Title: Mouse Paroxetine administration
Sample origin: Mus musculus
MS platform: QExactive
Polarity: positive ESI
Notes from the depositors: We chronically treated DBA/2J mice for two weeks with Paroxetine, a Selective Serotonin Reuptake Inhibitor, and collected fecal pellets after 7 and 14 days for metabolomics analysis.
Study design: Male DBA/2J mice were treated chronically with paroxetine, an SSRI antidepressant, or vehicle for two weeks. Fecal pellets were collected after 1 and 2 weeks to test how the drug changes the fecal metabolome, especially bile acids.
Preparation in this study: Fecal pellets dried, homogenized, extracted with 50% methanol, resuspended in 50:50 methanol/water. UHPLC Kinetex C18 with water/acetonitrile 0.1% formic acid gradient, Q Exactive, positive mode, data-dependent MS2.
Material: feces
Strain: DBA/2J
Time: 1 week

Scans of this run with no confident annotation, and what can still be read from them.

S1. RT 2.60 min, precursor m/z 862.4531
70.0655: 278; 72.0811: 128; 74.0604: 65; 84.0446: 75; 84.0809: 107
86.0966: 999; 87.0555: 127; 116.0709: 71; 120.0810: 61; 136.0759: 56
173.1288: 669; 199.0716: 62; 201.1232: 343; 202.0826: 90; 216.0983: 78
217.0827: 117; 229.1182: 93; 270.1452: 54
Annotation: Low-mass fragments fit 116.0709 C5H10NO2+, 87.0555 C3H7N2O+, 86.0966 C5H12N+, 84.0809 C5H10N+, 84.0446 C4H6NO+, 74.0604 C3H8NO+, 72.0811 C4H10N+, 70.0655 C4H8N+. Formula: undetermined. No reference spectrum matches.

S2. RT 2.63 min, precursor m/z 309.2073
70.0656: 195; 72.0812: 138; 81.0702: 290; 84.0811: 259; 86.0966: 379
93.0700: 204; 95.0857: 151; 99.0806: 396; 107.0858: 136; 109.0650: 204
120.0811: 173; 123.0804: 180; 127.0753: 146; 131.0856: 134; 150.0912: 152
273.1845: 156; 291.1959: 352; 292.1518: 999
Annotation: Losses from the precursor: H2O to 291.1959. Low-mass fragments fit 131.0856 C10H11+, 107.0858 C8H11+, 95.0857 C7H11+, 93.0700 C7H9+, 86.0966 C5H12N+, 84.0811 C5H10N+, 81.0702 C6H9+, 72.0812 C4H10N+, 70.0656 C4H8N+. Formula: undetermined. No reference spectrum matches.

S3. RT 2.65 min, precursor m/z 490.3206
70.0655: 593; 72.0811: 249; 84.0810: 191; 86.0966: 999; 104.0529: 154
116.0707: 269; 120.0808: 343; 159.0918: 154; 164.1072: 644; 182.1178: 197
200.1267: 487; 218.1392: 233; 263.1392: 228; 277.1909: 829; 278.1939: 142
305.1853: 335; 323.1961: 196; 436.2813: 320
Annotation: Low-mass fragments fit 159.0918 C10H11N2+, 116.0707 C5H10NO2+, 86.0966 C5H12N+, 84.0810 C5H10N+, 72.0811 C4H10N+, 70.0655 C4H8N+. Formula: undetermined. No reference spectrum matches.

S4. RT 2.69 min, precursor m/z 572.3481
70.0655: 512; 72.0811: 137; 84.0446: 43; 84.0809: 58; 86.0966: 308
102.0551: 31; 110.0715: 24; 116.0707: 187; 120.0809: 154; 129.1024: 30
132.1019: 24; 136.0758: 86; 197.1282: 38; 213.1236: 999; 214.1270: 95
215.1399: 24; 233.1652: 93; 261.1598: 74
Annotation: Low-mass fragments fit 116.0707 C5H10NO2+, 86.0966 C5H12N+, 84.0809 C5H10N+, 72.0811 C4H10N+, 70.0655 C4H8N+. Candidate ion formulas, none certain: C35H46N3O4+ (score 0.09, explains 95%). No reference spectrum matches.

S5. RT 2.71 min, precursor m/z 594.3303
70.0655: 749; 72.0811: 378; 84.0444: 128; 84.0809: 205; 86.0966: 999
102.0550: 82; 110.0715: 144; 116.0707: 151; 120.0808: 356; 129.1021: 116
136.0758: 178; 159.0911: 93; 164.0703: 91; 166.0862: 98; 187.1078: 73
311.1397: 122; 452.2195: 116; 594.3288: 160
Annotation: Ion C29H48N5O6S+, likely [M+H]+ of C29H47N5O6S; structure open. This scan alone may not settle the call. Confidence 0.82.
Peak assignments: 594.3288: precursor | 452.2195: C22H34N3O5S+ | 187.1078: C8H15N2O3+ | 166.0862: C9H12NO2+ | 164.0703: C9H10NO2+ | 159.0911: C10H11N2+ | 136.0758: C8H10NO+ | 116.0707: C5H10NO2+ | 110.0715: C5H8N3+ | 102.0550: C4H8NO2+ | 86.0966: C5H12N+ | 84.0809: C5H10N+ | 84.0444: C4H6NO+ | 72.0811: C4H10N+ | 70.0655: C4H8N+

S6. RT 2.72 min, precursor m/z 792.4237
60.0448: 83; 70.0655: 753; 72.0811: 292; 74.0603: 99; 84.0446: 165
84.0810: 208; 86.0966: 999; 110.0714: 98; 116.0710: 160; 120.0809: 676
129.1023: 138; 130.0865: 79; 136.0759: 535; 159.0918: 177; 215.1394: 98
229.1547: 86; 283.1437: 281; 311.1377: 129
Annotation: Low-mass fragments fit 159.0918 C10H11N2+, 116.0710 C5H10NO2+, 86.0966 C5H12N+, 84.0810 C5H10N+, 84.0446 C4H6NO+, 74.0603 C3H8NO+, 72.0811 C4H10N+, 70.0655 C4H8N+, 60.0448 C2H6NO+. Formula: undetermined. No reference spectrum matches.

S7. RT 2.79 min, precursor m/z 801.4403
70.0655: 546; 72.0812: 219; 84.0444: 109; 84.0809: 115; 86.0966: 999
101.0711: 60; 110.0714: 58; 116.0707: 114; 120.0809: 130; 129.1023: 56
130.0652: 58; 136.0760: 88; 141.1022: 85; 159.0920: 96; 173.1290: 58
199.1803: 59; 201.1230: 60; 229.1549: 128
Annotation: Low-mass fragments fit 159.0920 C10H11N2+, 136.0760 C8H10NO+, 130.0652 C9H8N+, 116.0707 C5H10NO2+, 101.0711 C4H9N2O+, 86.0966 C5H12N+, 84.0809 C5H10N+, 84.0444 C4H6NO+, 72.0812 C4H10N+, 70.0655 C4H8N+. Formula: undetermined. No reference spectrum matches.

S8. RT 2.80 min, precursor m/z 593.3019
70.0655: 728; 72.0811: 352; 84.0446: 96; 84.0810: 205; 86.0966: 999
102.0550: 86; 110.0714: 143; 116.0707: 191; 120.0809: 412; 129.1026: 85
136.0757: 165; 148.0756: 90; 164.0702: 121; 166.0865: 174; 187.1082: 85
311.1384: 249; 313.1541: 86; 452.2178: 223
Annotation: Low-mass fragments fit 116.0707 C5H10NO2+, 102.0550 C4H8NO2+, 86.0966 C5H12N+, 84.0810 C5H10N+, 84.0446 C4H6NO+, 72.0811 C4H10N+, 70.0655 C4H8N+. Formula: undetermined. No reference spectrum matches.

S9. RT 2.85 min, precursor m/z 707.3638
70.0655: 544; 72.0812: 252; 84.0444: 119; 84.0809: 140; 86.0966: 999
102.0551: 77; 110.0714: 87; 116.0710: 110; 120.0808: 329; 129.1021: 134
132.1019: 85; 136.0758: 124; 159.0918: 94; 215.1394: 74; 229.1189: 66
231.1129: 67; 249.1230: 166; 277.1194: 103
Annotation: Low-mass fragments fit 159.0918 C10H11N2+, 116.0710 C5H10NO2+, 102.0551 C4H8NO2+, 86.0966 C5H12N+, 84.0809 C5H10N+, 84.0444 C4H6NO+, 72.0812 C4H10N+, 70.0655 C4H8N+. Formula: undetermined. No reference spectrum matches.

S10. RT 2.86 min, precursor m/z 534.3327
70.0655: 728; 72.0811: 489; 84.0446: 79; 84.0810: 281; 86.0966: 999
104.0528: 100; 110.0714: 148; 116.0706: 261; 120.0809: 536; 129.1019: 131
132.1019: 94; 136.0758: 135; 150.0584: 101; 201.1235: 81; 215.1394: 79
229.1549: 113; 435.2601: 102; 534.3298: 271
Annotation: Low-mass fragments fit 116.0706 C5H10NO2+, 86.0966 C5H12N+, 84.0810 C5H10N+, 84.0446 C4H6NO+, 72.0811 C4H10N+, 70.0655 C4H8N+. Candidate ion formulas, none certain: C32H44N3O4+ (score 0.13, explains 89%). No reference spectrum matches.

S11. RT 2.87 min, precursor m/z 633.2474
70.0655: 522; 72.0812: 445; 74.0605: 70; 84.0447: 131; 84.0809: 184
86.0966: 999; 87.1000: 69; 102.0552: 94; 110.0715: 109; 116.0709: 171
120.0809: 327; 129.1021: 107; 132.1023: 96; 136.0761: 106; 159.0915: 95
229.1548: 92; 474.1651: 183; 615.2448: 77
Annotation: Low-mass fragments fit 159.0915 C10H11N2+, 136.0761 C8H10NO+, 132.1023 C6H14NO2+, 116.0709 C5H10NO2+, 102.0552 C4H8NO2+, 86.0966 C5H12N+, 84.0809 C5H10N+, 84.0447 C4H6NO+, 74.0605 C3H8NO+, 72.0812 C4H10N+, 70.0655 C4H8N+. Formula: undetermined. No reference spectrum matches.

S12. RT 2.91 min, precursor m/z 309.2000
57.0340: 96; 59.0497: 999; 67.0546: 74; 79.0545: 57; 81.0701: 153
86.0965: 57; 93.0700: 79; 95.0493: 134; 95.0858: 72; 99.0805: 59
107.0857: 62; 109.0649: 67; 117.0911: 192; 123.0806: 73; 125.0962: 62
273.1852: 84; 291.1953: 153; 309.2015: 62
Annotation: Low-mass fragments fit 107.0857 C8H11+, 95.0858 C7H11+, 93.0700 C7H9+, 86.0965 C5H12N+, 81.0701 C6H9+, 79.0545 C6H7+, 67.0546 C5H7+, 59.0497 C3H7O+, 57.0340 C3H5O+. Candidate ion formulas, none certain: C17H29N2OS+ (score 0.10, explains 79%). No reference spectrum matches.

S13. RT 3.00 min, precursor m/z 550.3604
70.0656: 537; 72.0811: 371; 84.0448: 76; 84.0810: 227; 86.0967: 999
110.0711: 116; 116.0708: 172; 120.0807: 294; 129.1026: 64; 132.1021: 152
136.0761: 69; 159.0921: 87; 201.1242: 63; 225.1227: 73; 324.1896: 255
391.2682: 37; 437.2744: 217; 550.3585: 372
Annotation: Ion C26H49N5NaO6+, likely [M+Na]+ of C26H49N5O6; structure open. Likely class: Carboxylic acids and derivatives. This ion alone may not settle the call. Confidence 0.88.
Peak assignments: 550.3585: precursor | 225.1227: C11H17N2O3+ | 159.0921: C10H11N2+ | 136.0761: C8H10NO+ | 132.1021: C6H14NO2+ | 116.0708: C5H10NO2+ | 110.0711: C5H8N3+ | 86.0967: C5H12N+ | 84.0810: C5H10N+ | 84.0448: C4H6NO+ | 72.0811: C4H10N+ | 70.0656: C4H8N+

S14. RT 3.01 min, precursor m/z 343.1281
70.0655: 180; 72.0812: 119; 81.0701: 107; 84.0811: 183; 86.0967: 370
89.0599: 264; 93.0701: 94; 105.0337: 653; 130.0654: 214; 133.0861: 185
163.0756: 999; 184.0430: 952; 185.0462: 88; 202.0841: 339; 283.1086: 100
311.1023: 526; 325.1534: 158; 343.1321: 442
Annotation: Losses from the precursor: CH4O to 311.1023. Low-mass fragments fit 130.0654 C9H8N+, 93.0701 C7H9+, 89.0599 C4H9O2+, 86.0967 C5H12N+, 84.0811 C5H10N+, 81.0701 C6H9+, 72.0812 C4H10N+, 70.0655 C4H8N+. Formula: undetermined. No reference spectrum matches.

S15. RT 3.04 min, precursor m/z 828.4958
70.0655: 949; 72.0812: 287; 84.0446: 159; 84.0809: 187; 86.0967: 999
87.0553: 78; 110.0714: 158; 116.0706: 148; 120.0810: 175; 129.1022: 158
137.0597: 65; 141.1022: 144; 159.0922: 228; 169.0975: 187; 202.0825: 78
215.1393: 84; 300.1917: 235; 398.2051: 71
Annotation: Low-mass fragments fit 159.0922 C10H11N2+, 116.0706 C5H10NO2+, 87.0553 C3H7N2O+, 86.0967 C5H12N+, 84.0809 C5H10N+, 84.0446 C4H6NO+, 72.0812 C4H10N+, 70.0655 C4H8N+. Formula: undetermined. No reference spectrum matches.

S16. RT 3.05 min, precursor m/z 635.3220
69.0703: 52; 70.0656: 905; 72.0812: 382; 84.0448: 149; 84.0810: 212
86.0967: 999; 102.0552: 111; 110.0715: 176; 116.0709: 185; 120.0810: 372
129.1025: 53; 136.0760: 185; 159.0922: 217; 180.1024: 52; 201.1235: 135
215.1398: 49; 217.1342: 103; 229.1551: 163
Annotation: Low-mass fragments fit 159.0922 C10H11N2+, 136.0760 C8H10NO+, 116.0709 C5H10NO2+, 102.0552 C4H8NO2+, 86.0967 C5H12N+, 84.0810 C5H10N+, 84.0448 C4H6NO+, 72.0812 C4H10N+, 70.0656 C4H8N+, 69.0703 C5H9+. Formula: undetermined. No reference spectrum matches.

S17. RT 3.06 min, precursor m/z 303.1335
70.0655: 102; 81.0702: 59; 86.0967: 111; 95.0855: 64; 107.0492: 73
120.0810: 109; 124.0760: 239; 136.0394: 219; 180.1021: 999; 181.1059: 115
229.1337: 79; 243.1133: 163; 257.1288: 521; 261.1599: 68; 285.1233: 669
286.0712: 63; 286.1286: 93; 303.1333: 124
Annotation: Ion C16H19N2O4+, likely [M+H]+ of C16H18N2O4; structure open. This scan alone may not settle the call. Confidence 0.73.
Peak assignments: 303.1333: precursor | 285.1233: C16H17N2O3+ loss of H2O | 257.1288: C15H17N2O2+ loss of CH2O2 | 243.1133: C14H15N2O2+ loss of C2H4O2 | 229.1337: C14H17N2O+ loss of C2H2O3 | 180.1021: C10H14NO2+ | 136.0394: C7H6NO2+ | 124.0760: C7H10NO+ | 107.0492: C7H7O+ | 95.0855: C7H11+ | 86.0967: C5H12N+ | 81.0702: C6H9+ | 70.0655: C4H8N+

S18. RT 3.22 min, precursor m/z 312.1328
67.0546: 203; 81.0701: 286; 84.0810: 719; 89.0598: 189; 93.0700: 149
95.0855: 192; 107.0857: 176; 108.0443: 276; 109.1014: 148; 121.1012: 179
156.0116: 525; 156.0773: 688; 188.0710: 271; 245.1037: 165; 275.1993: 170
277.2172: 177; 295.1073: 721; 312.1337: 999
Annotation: Ion formula probably C17H18N3O3+. This scan alone may not settle the call. Confidence 0.74.
Peak assignments: 312.1337: precursor | 295.1073: C17H15N2O3+ loss of NH3 | 245.1037: C14H15NO3+• | 188.0710: C11H10NO2+ | 156.0773: C6H10N3O2+ | 121.1012: C9H13+ | 109.1014: C8H13+ | 108.0443: C6H6NO+ | 107.0857: C8H11+ | 95.0855: C7H11+ | 93.0700: C7H9+ | 84.0810: C5H10N+ | 81.0701: C6H9+ | 67.0546: C5H7+

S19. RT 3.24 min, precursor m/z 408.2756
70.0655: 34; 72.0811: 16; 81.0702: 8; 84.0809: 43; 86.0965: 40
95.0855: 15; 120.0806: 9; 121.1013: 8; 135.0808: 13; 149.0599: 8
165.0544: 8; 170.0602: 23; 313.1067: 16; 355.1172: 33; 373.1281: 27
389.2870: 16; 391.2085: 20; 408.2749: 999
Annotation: Low-mass fragments fit 135.0808 C9H11O+, 121.1013 C9H13+, 95.0855 C7H11+, 86.0965 C5H12N+, 84.0809 C5H10N+, 81.0702 C6H9+, 72.0811 C4H10N+, 70.0655 C4H8N+. Candidate ion formulas, none certain: C23H38NO5+ (score 0.23, explains 71%). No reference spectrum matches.

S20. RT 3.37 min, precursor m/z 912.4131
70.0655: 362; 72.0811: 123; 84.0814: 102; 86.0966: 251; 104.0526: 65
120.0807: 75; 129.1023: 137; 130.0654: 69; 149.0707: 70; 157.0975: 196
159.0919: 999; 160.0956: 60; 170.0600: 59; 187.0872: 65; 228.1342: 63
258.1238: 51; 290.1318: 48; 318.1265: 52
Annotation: Low-mass fragments fit 159.0919 C10H11N2+, 130.0654 C9H8N+, 86.0966 C5H12N+, 84.0814 C5H10N+, 72.0811 C4H10N+, 70.0655 C4H8N+. Formula: undetermined. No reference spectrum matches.

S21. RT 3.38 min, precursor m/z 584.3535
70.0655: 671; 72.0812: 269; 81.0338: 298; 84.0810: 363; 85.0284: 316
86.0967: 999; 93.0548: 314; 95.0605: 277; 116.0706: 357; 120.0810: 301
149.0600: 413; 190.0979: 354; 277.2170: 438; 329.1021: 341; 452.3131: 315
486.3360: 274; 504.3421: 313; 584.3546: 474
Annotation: Losses from the precursor: C5H8O4 to 452.3131. Low-mass fragments fit 116.0706 C5H10NO2+, 95.0605 C5H7N2+, 93.0548 C3H9O3+, 86.0967 C5H12N+, 85.0284 C4H5O2+, 84.0810 C5H10N+, 81.0338 C5H5O+, 72.0812 C4H10N+, 70.0655 C4H8N+. Candidate ion formulas, none certain: C29H50N3O9+ (score 0.17, explains 95%). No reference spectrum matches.

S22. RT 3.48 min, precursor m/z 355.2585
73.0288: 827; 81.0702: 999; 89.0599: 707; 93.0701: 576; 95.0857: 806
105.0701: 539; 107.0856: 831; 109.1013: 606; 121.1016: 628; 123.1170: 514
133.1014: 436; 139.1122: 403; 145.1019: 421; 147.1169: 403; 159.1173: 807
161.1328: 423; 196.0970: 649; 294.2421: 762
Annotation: Candidate ion formulas, none certain: C19H35N2O4+ (score 0.69, explains 100%). The first would be C19H34N2O4 as [M+H]+. Assuming C19H35N2O4+: assigned ions: 294.2421 C18H32NO2+, 196.0970 C10H14NO3+, 161.1328 C12H17+, 159.1173 C12H15+, 147.1169 C11H15+, 145.1019 C11H13+, 139.1122 C9H15O+, 133.1014 C10H13+, 123.1170 C9H15+, 121.1016 C9H13+, 109.1013 C8H13+, 107.0856 C8H11+, 105.0701 C8H9+, 95.0857 C7H11+, 93.0701 C7H9+, 81.0702 C6H9+, 73.0288 C3H5O2+. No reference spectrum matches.

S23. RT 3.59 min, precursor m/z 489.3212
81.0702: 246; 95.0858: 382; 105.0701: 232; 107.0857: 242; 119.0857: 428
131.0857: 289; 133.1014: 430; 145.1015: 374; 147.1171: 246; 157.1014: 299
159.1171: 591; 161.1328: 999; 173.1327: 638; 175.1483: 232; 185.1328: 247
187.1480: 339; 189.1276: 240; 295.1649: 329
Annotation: Low-mass fragments fit 173.1327 C13H17+, 161.1328 C12H17+, 159.1171 C12H15+, 157.1014 C12H13+, 147.1171 C11H15+, 145.1015 C11H13+, 133.1014 C10H13+, 131.0857 C10H11+, 119.0857 C9H11+, 107.0857 C8H11+, 105.0701 C8H9+, 95.0858 C7H11+, 81.0702 C6H9+. Formula: undetermined. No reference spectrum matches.

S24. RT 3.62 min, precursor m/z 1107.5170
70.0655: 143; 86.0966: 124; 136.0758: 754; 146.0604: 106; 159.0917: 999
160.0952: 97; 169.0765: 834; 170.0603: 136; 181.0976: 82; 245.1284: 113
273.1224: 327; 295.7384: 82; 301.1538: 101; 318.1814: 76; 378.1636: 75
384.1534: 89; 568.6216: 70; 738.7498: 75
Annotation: Ion C56H71N10O14+, likely [M+H]+ of C56H70N10O14; structure open. Confidence 0.74.
Peak assignments: 318.1814: C17H24N3O3+ | 245.1284: C14H17N2O2+ | 181.0976: C9H13N2O2+ | 170.0603: C11H8NO+ | 169.0765: C11H9N2+ | 159.0917: C10H11N2+ | 146.0604: C9H8NO+ | 136.0758: C8H10NO+ | 86.0966: C5H12N+ | 70.0655: C4H8N+

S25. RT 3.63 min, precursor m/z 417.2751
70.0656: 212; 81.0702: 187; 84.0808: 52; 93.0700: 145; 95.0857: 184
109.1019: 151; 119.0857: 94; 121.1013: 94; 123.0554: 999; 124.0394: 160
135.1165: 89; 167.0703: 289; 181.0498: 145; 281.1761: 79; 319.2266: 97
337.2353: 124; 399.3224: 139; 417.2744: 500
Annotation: Low-mass fragments fit 135.1165 C10H15+, 121.1013 C9H13+, 119.0857 C9H11+, 109.1019 C8H13+, 95.0857 C7H11+, 93.0700 C7H9+, 84.0808 C5H10N+, 81.0702 C6H9+, 70.0656 C4H8N+. Candidate ion formulas, none certain: C24H37N2O4+ (score 0.42, explains 87%). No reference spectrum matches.
